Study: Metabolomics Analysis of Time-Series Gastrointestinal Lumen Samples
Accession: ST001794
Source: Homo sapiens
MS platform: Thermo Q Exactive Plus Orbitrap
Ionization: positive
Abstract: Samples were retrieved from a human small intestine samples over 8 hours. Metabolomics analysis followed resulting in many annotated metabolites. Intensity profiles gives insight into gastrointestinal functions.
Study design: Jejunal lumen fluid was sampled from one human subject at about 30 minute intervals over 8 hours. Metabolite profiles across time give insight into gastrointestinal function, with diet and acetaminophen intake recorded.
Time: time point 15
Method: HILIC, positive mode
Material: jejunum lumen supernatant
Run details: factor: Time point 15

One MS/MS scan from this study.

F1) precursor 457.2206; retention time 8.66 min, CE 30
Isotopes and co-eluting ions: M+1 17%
70.0654:1.8|77.0473:1.0|95.0602:1.5|110.0716:100.0 C5H8N3+|116.0705:2.2|120.0810:2.7|122.0710:2.1|135.1746:1.1
138.0661:4.4 C6H8N3O+|156.0772:10.6 C6H10N3O2+|173.1974:1.1|177.1022:7.5 C10H13N2O+|184.0643:1.1|233.0919:1.6|235.1199:19.3 C11H15N4O2+|253.1308:11.7 C11H17N4O3+
296.1498:1.7|309.0324:1.1|314.1638:1.2|324.1461:35.6 C17H18N5O2+ loss of C5H11NO3|342.1570:45.7 C17H20N5O3+ loss of C5H9NO2|355.0550:1.3|360.1698:2.8|422.1866:1.8
439.2075:1.7|457.2218:31.9 C22H29N6O5+ precursor
Identity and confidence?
Ion formula probably C22H29N6O5+. Estimated probability 0.62.
